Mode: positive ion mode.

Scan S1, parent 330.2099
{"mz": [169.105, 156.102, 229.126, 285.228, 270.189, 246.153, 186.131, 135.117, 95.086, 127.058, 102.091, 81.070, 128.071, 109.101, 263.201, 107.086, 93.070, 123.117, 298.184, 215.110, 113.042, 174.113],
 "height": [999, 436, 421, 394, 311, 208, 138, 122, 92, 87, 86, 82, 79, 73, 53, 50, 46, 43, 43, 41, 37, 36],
 "label": ["C10H17S+", "C8H14NO2+", "C12H21O2S+", "", "C15H28NOS+ (C2H4O2 lost)", "C12H24NO2S+ (C5H8O lost)", "C10H20NS+", "C10H15+", "C7H11+", "C7H11S+", "C5H12NO+", "C6H9+", "C6H10NO2+", "C8H13+", "C17H27O2+ (H5NOS lost)", "C8H11+", "C7H9+", "C9H15+", "C16H28NO2S+ (CH4O lost)", "C11H19O2S+", "", ""]}
Which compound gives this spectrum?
Likely formula C17H31NO3S ([M+H]+, ion C17H32NO3S+). Observed at 10.6 min.

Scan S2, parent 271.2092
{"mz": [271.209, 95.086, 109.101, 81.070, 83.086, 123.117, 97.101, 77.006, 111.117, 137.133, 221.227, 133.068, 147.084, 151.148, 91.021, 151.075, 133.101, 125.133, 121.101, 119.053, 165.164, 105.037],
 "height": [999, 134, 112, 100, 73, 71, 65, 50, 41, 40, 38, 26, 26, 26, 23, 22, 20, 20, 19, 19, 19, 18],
 "label": ["C16H31OS+ precursor", "C7H11+", "C8H13+", "C6H9+", "C6H11+", "C9H15+", "C7H13+", "C2H5OS+", "C8H15+", "C10H17+", "C16H29+ (H2OS lost)", "C6H13OS+", "C7H15OS+", "C11H19+", "C3H7OS+", "", "C10H13+", "C9H17+", "C9H13+", "C5H11OS+", "C12H21+", "C4H9OS+"]}
What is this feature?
Likely formula C16H30OS ([M+H]+, ion C16H31OS+). Observed at 10.6 min.

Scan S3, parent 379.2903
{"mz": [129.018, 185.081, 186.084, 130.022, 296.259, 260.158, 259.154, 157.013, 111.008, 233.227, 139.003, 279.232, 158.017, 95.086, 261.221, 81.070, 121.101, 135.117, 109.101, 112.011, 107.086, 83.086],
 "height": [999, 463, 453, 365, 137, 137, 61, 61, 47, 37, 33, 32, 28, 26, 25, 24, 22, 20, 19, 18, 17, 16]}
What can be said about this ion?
Fragments with one fitting formula: 157.013 C6H5O5+, 129.018 C5H5O4+. Observed at 10.6 min.

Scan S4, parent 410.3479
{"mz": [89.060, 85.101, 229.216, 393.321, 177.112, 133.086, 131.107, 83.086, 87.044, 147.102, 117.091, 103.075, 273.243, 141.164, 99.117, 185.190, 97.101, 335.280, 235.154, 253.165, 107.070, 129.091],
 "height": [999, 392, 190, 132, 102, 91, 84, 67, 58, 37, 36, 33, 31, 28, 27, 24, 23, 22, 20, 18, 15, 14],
 "label": ["", "C6H13+", "", "C21H45O6+ (NH3 lost)", "", "", "C7H15O2+", "C6H11+", "C4H7O2+", "", "", "", "", "", "", "", "", "", "", "", "", ""]}
Annotation?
Tentatively 2-[2-[2-[2-(2-undecoxyethoxy)ethoxy]ethoxy]ethoxy]ethanol, CCCCCCCCCCCOCCOCCOCCOCCOCCO or a related isomer (C21H44O6, [M+NH4]+). Class: Organooxygen compounds. Observed at 10.6 min.

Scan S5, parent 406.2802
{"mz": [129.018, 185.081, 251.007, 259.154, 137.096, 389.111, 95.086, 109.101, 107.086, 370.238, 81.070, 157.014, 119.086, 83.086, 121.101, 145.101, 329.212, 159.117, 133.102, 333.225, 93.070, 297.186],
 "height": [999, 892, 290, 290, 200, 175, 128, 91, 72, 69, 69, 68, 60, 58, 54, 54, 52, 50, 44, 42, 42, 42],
 "label": ["C5H5O4+", "C9H13O4+", "", "C13H23O5+", "C9H13O+", "", "C7H11+", "C8H13+", "C8H11+", "", "C6H9+", "C6H5O5+", "C9H11+", "C6H11+", "C9H13+", "C11H13+", "", "C12H15+", "C10H13+", "", "C7H9+", ""]}
Best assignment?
Tentatively CCCCCCOC(=O)C(O)(CC(=O)OCCCC)CC(=O)OCCCC or a related isomer (C20H36O7, [M+NH4]+). Class: Carboxylic acids and derivatives. Observed at 10.6 min.
Ranked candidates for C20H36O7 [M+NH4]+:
- CCCCCCOC(=O)C(O)(CC(=O)OCCCC)CC(=O)OCCCC, p=0.25
- CCCCCCOC(=O)CC(O)(CC(=O)OCCCC)C(=O)OCCCC (in silico), p=0.10
- none of these, p=0.65

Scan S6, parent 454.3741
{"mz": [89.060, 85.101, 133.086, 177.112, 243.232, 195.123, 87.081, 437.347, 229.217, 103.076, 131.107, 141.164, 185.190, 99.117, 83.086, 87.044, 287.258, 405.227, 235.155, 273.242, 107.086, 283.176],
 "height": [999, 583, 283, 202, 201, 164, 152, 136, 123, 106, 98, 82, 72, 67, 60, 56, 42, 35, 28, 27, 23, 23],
 "label": ["C4H9O2+", "C6H13+", "C6H13O3+", "C8H17O4+", "C15H31O2+", "C8H19O5+", "C5H11O+", "C23H49O7+ (NH3 lost)", "C14H29O2+", "C5H11O2+", "C7H15O2+", "C10H21+", "C12H25O+", "C7H15+", "C6H11+", "C4H7O2+", "", "", "", "", "", ""]}
What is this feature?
Tentatively CCCCCCCCCCCOCCOCCOCCOCCOCCOCCO or a related isomer (C23H48O7, [M+NH4]+). Class: Organooxygen compounds. Observed at 10.7 min.

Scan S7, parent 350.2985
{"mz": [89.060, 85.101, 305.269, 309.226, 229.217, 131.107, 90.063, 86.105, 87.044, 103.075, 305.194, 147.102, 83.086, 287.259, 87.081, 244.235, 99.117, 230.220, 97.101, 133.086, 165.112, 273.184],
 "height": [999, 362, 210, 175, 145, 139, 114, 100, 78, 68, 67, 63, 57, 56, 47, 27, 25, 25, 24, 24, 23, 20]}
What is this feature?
Likely formula C19H40O5 ([M+H]+, ion C19H41O5+). Class: Organooxygen compounds. What was isolated is the M+1 isotope of that ion. Observed at 10.7 min.

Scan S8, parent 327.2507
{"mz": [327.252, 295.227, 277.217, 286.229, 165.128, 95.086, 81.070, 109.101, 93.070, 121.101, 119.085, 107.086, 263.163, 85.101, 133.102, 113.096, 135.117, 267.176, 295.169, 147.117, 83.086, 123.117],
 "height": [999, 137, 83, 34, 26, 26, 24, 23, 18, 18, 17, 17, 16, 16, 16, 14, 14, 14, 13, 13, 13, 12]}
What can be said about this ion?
Ion formula C17H36NaO4+; adduct and structure open. This ion alone may not settle the call. Observed at 10.7 min.

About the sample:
Source given for the study: environmental samples
Mass spectrometer: Q Exactive
Preparation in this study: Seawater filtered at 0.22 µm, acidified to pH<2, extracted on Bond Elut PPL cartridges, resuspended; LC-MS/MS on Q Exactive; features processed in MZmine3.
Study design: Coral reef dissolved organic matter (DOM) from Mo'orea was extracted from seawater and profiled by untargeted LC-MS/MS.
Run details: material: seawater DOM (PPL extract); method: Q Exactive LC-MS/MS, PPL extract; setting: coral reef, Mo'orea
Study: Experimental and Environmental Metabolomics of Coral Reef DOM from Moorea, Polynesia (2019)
